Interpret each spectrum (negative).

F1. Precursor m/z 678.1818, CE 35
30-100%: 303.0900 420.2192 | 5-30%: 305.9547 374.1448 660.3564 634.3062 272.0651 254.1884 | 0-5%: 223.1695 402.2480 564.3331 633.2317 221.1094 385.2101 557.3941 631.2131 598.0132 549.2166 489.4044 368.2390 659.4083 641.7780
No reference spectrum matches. Candidate ion formulas, none certain: C26H38N3O14P2- (74% of fragment height). tR 3594 s.

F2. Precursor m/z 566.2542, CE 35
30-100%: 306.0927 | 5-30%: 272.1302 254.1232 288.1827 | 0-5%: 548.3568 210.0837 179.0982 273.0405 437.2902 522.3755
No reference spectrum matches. Candidate ion formulas, none certain: C27H40N3O8S- (90% of fragment height). tR 3621 s.

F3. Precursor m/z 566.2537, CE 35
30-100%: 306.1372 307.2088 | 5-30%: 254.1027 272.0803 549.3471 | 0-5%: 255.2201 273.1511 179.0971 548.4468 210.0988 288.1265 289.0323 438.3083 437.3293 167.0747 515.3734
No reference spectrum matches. Candidate ion formulas, none certain: C27H40N3O8S- (77% of fragment height). tR 3624 s.

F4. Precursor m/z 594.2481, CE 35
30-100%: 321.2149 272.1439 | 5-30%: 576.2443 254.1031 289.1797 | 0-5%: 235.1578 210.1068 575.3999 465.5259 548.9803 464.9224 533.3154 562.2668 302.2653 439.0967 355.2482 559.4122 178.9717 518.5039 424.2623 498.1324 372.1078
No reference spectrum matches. Candidate ion formulas, none certain: C28H40N3O9S- (62% of fragment height). tR 3627 s.

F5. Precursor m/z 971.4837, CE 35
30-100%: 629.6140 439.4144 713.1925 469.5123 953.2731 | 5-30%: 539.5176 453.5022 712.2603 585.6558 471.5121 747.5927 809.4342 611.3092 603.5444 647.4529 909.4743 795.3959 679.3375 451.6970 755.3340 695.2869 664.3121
Ion formula probably C48H75O20-. Some main peaks are unassigned, so the spectrum may be mixed. tR 3631 s.

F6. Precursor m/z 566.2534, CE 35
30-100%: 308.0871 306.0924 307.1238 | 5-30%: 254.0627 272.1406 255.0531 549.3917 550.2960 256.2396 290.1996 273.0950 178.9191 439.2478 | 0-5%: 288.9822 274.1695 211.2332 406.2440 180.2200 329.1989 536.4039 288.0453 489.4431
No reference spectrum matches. Candidate ion formulas, none certain: C27H40N3O8S- (81% of fragment height). tR 3632 s.

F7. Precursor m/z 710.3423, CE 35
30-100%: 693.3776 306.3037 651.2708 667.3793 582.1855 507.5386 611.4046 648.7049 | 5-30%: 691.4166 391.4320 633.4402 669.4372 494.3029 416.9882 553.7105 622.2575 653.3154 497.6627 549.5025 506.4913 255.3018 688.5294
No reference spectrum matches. No confident formula. Losses from the precursor: C3H9N to 651.2708. tR 3643 s.

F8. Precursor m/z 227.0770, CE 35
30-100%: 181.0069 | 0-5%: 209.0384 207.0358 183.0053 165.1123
Ion formula probably C7H15O8-. This ion alone may not settle the call. Some main peaks are unassigned, so the spectrum may be mixed. tR 3647 s.

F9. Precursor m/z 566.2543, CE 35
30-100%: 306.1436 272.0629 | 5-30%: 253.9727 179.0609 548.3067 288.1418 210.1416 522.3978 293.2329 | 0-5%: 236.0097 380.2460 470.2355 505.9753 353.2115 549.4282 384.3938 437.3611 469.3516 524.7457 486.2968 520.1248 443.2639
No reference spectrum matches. Candidate ion formulas, none certain: C27H40N3O8S- (72% of fragment height). tR 3652 s.

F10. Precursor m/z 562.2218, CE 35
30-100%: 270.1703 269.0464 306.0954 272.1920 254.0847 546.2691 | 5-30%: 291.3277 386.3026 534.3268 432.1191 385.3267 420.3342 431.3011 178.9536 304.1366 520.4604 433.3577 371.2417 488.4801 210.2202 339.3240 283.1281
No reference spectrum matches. Candidate ion formulas, none certain: C27H36N3O8S- (52% of fragment height). The spectrum may be mixed. tR 3672 s.

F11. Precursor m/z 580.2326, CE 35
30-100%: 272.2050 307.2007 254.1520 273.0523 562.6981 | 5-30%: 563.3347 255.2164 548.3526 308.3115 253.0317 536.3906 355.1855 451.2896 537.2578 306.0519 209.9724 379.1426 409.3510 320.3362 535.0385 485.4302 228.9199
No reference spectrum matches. Candidate ion formulas, none certain: C27H38N3O9S- (57% of fragment height). tR 3675 s.

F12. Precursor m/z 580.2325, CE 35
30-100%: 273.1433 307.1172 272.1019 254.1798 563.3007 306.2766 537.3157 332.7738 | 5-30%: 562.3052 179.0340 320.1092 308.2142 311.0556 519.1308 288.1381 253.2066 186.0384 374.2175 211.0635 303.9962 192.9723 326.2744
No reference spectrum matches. Candidate ion formulas, none certain: C27H38N3O9S- (71% of fragment height). tR 3677 s.

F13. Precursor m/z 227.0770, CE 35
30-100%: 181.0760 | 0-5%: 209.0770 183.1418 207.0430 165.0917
Ion formula probably C7H15O8-. Some main peaks are unassigned, so the spectrum may be mixed. tR 3679 s.

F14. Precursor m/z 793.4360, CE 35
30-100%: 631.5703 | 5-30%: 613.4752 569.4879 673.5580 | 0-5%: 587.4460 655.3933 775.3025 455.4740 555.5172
Ion formula probably C42H65O14-. This ion alone may not settle the call. Some main peaks are unassigned, so the spectrum may be mixed. tR 3688 s.

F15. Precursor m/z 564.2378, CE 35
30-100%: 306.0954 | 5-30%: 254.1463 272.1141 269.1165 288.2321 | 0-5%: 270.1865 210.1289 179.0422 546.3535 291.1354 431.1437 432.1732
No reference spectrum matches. Candidate ion formulas, none certain: C27H38N3O8S- (91% of fragment height). tR 3707 s.

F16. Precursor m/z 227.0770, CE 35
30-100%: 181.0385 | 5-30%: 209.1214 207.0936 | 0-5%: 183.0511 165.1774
Ion formula C7H15O8-; adduct and structure open. This ion alone may not settle the call. Some main peaks are unassigned, so the spectrum may be mixed. tR 3716 s.

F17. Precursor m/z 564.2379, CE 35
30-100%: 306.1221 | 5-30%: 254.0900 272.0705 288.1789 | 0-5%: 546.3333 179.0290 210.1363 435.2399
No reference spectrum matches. Candidate ion formulas, none certain: C27H38N3O8S- (88% of fragment height). tR 3740 s.

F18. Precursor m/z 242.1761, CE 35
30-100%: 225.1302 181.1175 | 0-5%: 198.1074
Ion formula probably C13H24NO3-. Some main peaks are unassigned, so the spectrum may be mixed. tR 3748 s.

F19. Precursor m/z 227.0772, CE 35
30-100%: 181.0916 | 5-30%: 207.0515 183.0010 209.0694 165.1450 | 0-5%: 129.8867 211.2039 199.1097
Ion formula probably C7H15O8-. Some main peaks are unassigned, so the spectrum may be mixed. tR 3748 s.

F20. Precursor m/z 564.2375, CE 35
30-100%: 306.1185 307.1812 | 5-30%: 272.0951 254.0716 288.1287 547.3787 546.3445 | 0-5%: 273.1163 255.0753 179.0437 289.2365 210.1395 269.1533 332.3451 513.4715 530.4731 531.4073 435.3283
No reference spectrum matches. Candidate ion formulas, none certain: C27H38N3O8S- (75% of fragment height). tR 3752 s.

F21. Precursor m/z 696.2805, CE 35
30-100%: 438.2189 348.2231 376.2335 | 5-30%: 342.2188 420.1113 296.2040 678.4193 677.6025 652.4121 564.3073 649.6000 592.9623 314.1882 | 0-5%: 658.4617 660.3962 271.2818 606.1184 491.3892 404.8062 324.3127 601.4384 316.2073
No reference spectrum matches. No confident formula. tR 3771 s.

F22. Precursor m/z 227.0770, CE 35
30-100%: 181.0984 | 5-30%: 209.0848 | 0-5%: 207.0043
Ion formula probably C7H15O8-. This ion alone may not settle the call. Some main peaks are unassigned, so the spectrum may be mixed. tR 3783 s.

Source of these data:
Listed for the study as a whole: Petroselinum crispum, blank sample
Mass spectrometer: LTQ-FT (Thermo Fisher Scientific)
Run details: organism: Petroselinum crispum; cultivar: Paramount; treatment: cultivation shelf grown; tissue: root
Dataset: LC-MS analysis of parsley
Repository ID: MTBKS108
